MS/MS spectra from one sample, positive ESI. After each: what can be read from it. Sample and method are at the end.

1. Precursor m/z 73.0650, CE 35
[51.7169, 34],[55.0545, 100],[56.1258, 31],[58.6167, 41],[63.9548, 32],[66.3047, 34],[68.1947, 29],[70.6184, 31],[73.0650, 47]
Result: The ion is C4H9O+. Some main peaks are unassigned, so the spectrum may be mixed. Observed at 13.8 min.

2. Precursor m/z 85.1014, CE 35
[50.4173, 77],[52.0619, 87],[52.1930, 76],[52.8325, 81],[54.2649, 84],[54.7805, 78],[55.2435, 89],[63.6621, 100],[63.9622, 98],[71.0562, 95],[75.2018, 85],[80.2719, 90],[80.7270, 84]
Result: Ion formula probably C6H13+. Some main peaks are unassigned, so the spectrum may be mixed. The spectrum may be mixed. Observed at 13.8 min.

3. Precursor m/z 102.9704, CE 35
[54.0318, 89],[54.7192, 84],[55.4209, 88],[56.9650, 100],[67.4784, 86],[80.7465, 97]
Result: Reads as inorganic or metal-containing ion. This scan alone may not settle the call. Observed at 13.8 min.

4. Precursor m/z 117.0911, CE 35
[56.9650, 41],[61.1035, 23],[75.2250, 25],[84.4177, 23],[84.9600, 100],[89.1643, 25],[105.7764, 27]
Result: Ion formula probably C6H13O2+. This scan alone may not settle the call. Some main peaks are unassigned, so the spectrum may be mixed. The spectrum may be mixed. Observed at 13.8 min.

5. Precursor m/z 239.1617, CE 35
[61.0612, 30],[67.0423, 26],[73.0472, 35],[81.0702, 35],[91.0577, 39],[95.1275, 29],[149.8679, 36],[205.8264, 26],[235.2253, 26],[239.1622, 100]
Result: Reads as siloxane background ion. This scan alone may not settle the call. The spectrum may be mixed. Observed at 13.8 min.

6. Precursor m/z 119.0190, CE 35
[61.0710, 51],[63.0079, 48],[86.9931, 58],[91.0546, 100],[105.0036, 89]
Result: Reads as magnesium adduct ion (MgC2H7O4+). This scan alone may not settle the call. Observed at 13.8 min.

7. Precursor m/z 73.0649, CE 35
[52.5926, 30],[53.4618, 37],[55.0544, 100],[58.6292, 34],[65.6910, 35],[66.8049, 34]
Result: The ion is C4H9O+. This scan alone may not settle the call. Some main peaks are unassigned, so the spectrum may be mixed. Observed at 13.9 min.

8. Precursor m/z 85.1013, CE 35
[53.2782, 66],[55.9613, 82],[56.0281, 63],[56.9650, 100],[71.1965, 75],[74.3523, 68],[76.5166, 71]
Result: The ion is C6H13+. Some main peaks are unassigned, so the spectrum may be mixed. The spectrum may be mixed. Observed at 13.9 min.

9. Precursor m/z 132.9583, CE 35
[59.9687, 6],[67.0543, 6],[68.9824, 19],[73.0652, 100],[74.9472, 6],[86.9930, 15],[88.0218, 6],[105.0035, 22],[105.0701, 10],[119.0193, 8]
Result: No annotation. Observed at 13.9 min.

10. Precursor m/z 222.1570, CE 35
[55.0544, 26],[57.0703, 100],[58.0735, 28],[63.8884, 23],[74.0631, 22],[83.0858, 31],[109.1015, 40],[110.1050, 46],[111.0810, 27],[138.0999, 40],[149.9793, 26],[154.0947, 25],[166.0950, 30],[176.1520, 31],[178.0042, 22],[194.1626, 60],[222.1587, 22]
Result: The ion is C14H21O2+. The selected precursor is its M+1 isotope peak. Observed at 13.9 min.

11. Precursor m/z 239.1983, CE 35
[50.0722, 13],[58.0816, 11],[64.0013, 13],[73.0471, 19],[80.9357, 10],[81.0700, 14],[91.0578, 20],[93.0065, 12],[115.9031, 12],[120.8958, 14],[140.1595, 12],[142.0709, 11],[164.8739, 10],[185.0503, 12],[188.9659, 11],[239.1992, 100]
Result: Reads as siloxane background ion. This scan alone may not settle the call. Observed at 13.9 min.

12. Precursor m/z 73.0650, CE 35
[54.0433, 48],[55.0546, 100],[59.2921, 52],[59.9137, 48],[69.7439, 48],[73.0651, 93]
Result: The ion is C4H9O+. Some main peaks are unassigned, so the spectrum may be mixed. Observed at 14.0 min.

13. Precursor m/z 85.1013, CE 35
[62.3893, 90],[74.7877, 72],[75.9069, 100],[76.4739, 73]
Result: The ion is C6H13+. This scan alone may not settle the call. Some main peaks are unassigned, so the spectrum may be mixed. The spectrum may be mixed. Observed at 14.0 min.

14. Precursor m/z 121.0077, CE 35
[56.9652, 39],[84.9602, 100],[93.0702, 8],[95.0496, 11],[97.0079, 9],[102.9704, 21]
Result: Reads as calcium adduct ion (CaC4H5N2+). The spectrum may be mixed. Observed at 14.0 min.

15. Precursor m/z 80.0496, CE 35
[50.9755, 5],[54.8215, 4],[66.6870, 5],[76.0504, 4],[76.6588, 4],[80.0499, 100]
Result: Ion formula probably C5H6N+. This scan alone may not settle the call. Observed at 14.0 min.

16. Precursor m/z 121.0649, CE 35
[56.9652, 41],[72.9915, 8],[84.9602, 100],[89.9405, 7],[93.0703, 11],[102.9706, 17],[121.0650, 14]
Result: Ion formula probably C8H9O+. May be an in-source fragment. Some main peaks are unassigned, so the spectrum may be mixed. The spectrum may be mixed. Observed at 14.0 min.

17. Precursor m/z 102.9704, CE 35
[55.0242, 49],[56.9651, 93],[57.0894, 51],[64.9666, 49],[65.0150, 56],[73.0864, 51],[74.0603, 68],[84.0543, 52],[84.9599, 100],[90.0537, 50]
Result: Reads as inorganic or metal-containing ion. This scan alone may not settle the call. Observed at 14.0 min.

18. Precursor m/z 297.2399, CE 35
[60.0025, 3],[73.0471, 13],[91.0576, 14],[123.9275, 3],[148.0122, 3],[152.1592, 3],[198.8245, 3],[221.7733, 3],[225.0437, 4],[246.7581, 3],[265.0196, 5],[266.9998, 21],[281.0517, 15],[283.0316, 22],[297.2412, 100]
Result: The ion is C16H34NaO3+. Another ion of the same compound would help confirm this. Observed at 14.0 min.

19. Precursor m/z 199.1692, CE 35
[55.0546, 13] C4H7+,[57.0701, 6] C4H9+,[67.0545, 3],[69.0703, 100] C5H9+,[71.0495, 3],[71.0856, 3],[74.0967, 5],[81.0703, 2],[81.9235, 2],[83.0858, 8] C6H11+,[93.0703, 3],[97.1017, 3],[111.1173, 29] C8H15+ loss of C4H8O2,[168.9748, 5],[174.9852, 7],[179.7813, 2],[184.9702, 10]
Result: Ion C12H23O2+, likely [M+H]+ of C12H22O2; structure open. Observed at 14.0 min.

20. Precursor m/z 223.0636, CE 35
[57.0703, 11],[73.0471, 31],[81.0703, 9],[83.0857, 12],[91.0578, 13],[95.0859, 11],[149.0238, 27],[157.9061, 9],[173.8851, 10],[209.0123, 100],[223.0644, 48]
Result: Reads as metal adduct ion. Observed at 14.0 min.

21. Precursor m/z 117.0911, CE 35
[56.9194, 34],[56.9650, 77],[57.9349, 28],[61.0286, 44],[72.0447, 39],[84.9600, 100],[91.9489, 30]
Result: Ion C6H13O2+, likely [M+H]+ of C6H12O2; structure open. Some main peaks are unassigned, so the spectrum may be mixed. The spectrum may be mixed. Observed at 14.0 min.

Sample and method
Source: Vibrio cholerae
Instrument: Thermo Fusion Orbitrap
This injection: strain: N16961 background; method: rp pos; material: bacterial cells; factor: mutanat; sample source: Bacterial origin
Title: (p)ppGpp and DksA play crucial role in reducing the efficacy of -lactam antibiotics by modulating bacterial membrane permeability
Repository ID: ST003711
